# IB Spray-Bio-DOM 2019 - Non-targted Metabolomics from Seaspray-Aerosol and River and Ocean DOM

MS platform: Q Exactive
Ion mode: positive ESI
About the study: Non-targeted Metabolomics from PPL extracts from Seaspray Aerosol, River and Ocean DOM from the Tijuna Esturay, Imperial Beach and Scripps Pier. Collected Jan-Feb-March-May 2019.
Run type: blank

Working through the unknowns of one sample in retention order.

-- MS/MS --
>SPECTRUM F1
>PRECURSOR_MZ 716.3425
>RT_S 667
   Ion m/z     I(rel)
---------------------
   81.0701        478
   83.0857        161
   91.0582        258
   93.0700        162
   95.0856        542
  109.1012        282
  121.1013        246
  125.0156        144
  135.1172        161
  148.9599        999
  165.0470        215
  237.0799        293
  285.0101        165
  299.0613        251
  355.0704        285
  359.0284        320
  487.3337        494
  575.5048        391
By mass alone: 135.1172 C10H15+, 121.1013 C9H13+, 109.1012 C8H13+, 95.0856 C7H11+, 93.0700 C7H9+, 83.0857 C6H11+, 81.0701 C6H9+.

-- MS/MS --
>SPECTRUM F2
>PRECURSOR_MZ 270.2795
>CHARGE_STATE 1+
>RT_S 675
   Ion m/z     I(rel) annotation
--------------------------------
  103.0391         43
  135.0660         15
  147.0667        112
  158.1543        287 C9H20NO+
  158.1906         57 C10H24N+
  186.2222         18 C12H28N+ loss of C5H8O
  187.0977         19
  188.0931         26
  193.9423         15
  228.1250         23
  229.1200         74
  270.2797        999 C17H36NO+ (precursor)
Composition C17H36NO+; not identified further. This scan alone may not settle the call. (p = 0.98).
Candidates for C17H35NO [M+H]+, with the chance of each: N-octylnonanamide, CCCCCCCCNC(=O)CCCCCCCC: 19% | something else: 81%

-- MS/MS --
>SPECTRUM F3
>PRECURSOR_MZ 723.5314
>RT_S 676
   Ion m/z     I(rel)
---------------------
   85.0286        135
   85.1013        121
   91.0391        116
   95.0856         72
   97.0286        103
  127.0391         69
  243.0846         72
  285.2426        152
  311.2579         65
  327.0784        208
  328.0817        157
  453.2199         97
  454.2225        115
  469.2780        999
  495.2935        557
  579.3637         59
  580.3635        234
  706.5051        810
Neutral losses: NH3 to 706.5051. By mass alone: 127.0391 C6H7O3+, 97.0286 C5H5O2+, 95.0856 C7H11+, 91.0391 C3H7O3+, 85.1013 C6H13+, 85.0286 C4H5O2+.

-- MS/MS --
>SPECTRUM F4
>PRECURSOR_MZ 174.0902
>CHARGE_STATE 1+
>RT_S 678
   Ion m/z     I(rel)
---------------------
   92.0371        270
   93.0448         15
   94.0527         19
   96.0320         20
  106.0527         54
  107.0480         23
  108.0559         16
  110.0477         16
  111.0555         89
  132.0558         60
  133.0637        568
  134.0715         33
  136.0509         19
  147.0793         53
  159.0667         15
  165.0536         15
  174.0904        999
By mass alone: 134.0715 C7H8N3+, 132.0558 C7H6N3+.

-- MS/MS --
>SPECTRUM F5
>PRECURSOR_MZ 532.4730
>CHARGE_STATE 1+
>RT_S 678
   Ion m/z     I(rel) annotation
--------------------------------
   79.0544         31
   81.0701         56    C6H9+
   82.0654         34
   91.0544         32
   93.0701         37
   94.0652         76   C6H8N+
   95.0857         69   C7H11+
   96.0809         37
  109.1014         46   C8H13+
  119.0857         40
  121.1013         37
  243.2108         34
  250.2534         60 C17H32N+
  260.2377        132 C18H30N+
  262.2534        999 C18H32N+
  280.2638        100 C18H34NO+
  496.4525         52 C34H58NO+ loss of 2 H2O
  514.4631         79 C34H60NO2+ loss of H2O
Tentatively the lipid Cer 34:4;O2 (C34H61NO3, [M+H]+). (p = 0.52)

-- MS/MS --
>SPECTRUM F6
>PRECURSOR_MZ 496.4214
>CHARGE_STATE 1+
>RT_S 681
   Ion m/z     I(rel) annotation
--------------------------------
   83.0859         64   C6H11+
   85.1013        184   C6H13+
   87.0443         30
   89.0599        999
   97.1013         35
  107.0707         22
  111.1170         34
  117.0911         26
  130.0866         23
  133.0860        534
  177.1127        154
  195.1231         30
  239.1491         23
  262.2542         29
  283.1756        168 C12H27O7+
  285.2799         50
  361.0271         26
  479.3947        185 C26H55O7+ loss of NH3
[M+NH4]+ of C26H54O7; a weak lead is 3,6,9,12,15,18-Hexaoxadotriacontan-1-ol, CCCCCCCCCCCCCCOCCOCCOCCOCCOCCOCCO or something close to it. Likely class: Organooxygen compounds. (p = 0.52).
Candidates for C26H54O7 [M+NH4]+, with the chance of each: 3,6,9,12,15,18-Hexaoxadotriacontan-1-ol, CCCCCCCCCCCCCCOCCOCCOCCOCCOCCOCCO: 46% | something else: 54%

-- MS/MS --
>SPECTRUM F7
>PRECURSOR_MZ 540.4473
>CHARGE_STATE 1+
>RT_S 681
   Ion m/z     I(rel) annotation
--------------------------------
   83.0856         48   C6H11+
   85.1014        165   C6H13+
   87.0444         50  C4H7O2+
   89.0599        999
   97.1014         49   C7H13+
  109.1008         36
  117.0911         41 C6H13O2+
  133.0860        591
  177.1116        185
  221.1380         38
  256.2635         80 C16H34NO+
  278.7081         39
  283.2642         44 C18H35O2+
  285.2775         49
  311.2940         50
  327.2043         80
  329.3092         42
  523.4208        109 C28H59O8+ loss of NH3
[M+NH4]+ of C28H58O8; a weak lead is CCCCCCCCCCCCCCOCCOCCOCCOCCOCCOCCOCCO or something close to it. Likely class: Organooxygen compounds. (p = 0.52).
Candidates for C28H58O8 [M+NH4]+, with the chance of each: CCCCCCCCCCCCCCOCCOCCOCCOCCOCCOCCOCCO: 49% | something else: 51%

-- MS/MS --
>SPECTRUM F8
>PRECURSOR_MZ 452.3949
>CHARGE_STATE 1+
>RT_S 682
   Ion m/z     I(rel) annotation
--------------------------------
   83.0859         45   C6H11+
   85.1014        189   C6H13+
   87.0445         21
   89.0599        999
   97.1013         55   C7H13+
   99.1169         22
  107.0706         43 C4H11O3+
  111.1172         29
  130.0864         38
  133.0861        562
  151.0966         39
  177.1124        118
  195.1227         36
  239.1492        243 C10H23O6+
  248.1401         22
  285.2794         44
  435.3688        315 C24H51O6+ loss of NH3
[M+NH4]+ of C24H50O6; a weak lead is CCCCCCCCCCCCCCOCCOCCOCCOCCOCCO or something close to it. Likely class: Organooxygen compounds. (p = 0.52).
Candidates for C24H50O6 [M+NH4]+, with the chance of each: CCCCCCCCCCCCCCOCCOCCOCCOCCOCCO: 42% | something else: 58%
